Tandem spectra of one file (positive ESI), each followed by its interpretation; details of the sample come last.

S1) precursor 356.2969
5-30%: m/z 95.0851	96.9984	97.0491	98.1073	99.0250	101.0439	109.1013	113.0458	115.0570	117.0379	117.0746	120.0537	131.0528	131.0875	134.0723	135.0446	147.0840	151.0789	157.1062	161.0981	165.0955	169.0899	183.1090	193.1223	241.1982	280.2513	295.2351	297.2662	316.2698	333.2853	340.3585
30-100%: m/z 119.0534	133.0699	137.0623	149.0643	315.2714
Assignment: Fragments with one fitting formula: 109.1013 C8H13+, 95.0851 C7H11+. It comes off at 473 s.

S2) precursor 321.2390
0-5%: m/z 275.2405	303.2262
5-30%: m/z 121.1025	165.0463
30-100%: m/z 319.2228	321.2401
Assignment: Best ion formula, uncertain: C18H34NaO3+. The call may need more than this one scan. It comes off at 496 s.

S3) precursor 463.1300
0-5%: m/z 303.0212
5-30%: m/z 167.0549	207.0316	224.0645	226.0439	227.0384	281.0521	283.0302	285.0099	300.0621	301.0587	355.0696
30-100%: m/z 223.0632	225.0429	299.0617
Assignment: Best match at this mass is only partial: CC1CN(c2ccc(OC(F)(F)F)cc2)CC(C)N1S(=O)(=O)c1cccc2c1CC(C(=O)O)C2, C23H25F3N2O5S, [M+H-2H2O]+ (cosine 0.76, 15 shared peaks). It comes off at 548 s.

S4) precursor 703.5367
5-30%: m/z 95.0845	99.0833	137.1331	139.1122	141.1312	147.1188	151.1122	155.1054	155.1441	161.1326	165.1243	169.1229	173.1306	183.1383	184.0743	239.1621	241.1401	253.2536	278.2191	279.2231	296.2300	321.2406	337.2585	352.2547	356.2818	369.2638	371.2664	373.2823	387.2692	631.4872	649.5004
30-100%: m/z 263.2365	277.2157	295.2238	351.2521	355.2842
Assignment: Fragments with one fitting formula: 161.1326 C12H17+, 151.1122 C10H15O+, 139.1122 C9H15O+, 137.1331 C10H17+, 95.0845 C7H11+. It comes off at 549 s.

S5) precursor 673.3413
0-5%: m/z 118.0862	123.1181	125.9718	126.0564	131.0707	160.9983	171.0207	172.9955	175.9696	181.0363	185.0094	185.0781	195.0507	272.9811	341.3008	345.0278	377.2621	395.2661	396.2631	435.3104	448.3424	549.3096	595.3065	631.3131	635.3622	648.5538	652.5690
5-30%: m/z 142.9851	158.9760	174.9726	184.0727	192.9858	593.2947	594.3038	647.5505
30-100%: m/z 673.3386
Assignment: Fragments with one fitting formula: 131.0707 C6H11O3+, 118.0862 C5H12NO2+. It comes off at 557 s.

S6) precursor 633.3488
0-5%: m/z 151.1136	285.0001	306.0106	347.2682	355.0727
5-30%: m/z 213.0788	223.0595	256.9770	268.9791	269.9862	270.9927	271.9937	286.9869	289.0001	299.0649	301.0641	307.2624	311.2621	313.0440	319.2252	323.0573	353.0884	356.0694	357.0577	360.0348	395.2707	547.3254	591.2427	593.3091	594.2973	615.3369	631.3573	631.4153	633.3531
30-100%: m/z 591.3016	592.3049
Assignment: Neutral losses: C3H6 to 591.3016. Tentative formulas, best first: C32H49N4O9+ (score 0.09, explains 71%). It comes off at 566 s.

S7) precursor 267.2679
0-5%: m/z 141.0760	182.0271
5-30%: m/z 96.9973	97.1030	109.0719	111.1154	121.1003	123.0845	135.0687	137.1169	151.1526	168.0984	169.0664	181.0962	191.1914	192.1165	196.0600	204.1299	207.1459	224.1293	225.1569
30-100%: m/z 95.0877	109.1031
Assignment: Composition C18H35O+; not identified further. Some main peaks are unassigned, so the spectrum may be mixed. It comes off at 566 s.

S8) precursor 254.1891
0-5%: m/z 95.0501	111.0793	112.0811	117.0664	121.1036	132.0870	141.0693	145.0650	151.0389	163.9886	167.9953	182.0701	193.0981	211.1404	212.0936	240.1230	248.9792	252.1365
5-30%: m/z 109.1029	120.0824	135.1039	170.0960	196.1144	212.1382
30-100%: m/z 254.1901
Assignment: Composition C18H24N+; not identified further. A better scan would help confirm this. It comes off at 570 s.

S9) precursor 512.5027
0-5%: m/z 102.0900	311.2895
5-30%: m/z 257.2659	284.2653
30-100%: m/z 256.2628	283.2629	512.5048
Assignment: Composition C32H66NO3+; not identified further. A better scan would help confirm this. It comes off at 570 s.
Peak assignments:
- 102.0900: C5H12NO+
- 256.2628: C16H34NO+
- 283.2629: C18H35O2+
- 512.5048: C32H66NO3+ (precursor)

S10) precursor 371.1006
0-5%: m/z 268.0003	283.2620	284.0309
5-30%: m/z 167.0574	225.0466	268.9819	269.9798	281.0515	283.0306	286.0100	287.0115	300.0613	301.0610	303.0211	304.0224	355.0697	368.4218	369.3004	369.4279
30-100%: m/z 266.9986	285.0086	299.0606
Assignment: Likely siloxane background ion. It comes off at 578 s.

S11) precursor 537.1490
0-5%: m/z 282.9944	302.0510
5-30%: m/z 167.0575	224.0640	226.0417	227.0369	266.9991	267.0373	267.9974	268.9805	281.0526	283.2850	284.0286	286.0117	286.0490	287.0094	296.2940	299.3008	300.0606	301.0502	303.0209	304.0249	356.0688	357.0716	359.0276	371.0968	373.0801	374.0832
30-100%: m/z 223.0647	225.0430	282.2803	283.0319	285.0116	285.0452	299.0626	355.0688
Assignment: Likely siloxane background ion. A better scan would help confirm this. It comes off at 581 s.

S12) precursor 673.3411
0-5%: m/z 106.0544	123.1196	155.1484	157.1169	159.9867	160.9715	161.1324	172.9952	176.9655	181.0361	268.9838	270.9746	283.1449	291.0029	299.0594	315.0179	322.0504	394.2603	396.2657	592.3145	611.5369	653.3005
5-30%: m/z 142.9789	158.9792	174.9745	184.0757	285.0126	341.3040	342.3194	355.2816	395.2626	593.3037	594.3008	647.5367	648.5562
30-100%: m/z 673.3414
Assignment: Fragments with one fitting formula: 161.1324 C12H17+. It comes off at 589 s.

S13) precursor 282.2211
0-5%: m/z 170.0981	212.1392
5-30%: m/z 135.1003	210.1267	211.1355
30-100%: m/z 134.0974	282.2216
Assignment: Composition C20H28N+; not identified further. A better scan would help confirm this. It comes off at 592 s.

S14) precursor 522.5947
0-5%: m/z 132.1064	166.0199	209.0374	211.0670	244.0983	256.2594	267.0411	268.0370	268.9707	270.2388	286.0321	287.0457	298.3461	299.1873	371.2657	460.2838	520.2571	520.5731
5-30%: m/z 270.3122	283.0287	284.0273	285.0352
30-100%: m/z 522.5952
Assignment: Best ion formula, uncertain: C36H76N+. It comes off at 600 s.

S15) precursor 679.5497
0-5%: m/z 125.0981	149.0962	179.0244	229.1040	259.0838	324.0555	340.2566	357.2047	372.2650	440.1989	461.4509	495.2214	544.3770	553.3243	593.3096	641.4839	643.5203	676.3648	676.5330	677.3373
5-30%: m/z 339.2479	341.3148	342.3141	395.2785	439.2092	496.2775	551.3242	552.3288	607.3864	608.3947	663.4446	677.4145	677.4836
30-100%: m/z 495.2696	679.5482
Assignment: Likely siloxane background ion. A better scan would help confirm this. It comes off at 603 s.

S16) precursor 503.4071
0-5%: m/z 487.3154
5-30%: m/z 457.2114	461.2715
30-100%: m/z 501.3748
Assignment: Best ion formula, uncertain: C30H56NaO4+. This ion alone may not settle the call. Some main peaks are unassigned, so the spectrum may be mixed. It comes off at 604 s.

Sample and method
Instrument: maXis
Study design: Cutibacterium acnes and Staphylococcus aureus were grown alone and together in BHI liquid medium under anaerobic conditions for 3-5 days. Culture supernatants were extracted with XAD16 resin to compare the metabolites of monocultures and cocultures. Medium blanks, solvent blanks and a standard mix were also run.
Sample metadata: method: C18 reversed phase, ESI positive, maXis Q-TOF; run type: blank
Study: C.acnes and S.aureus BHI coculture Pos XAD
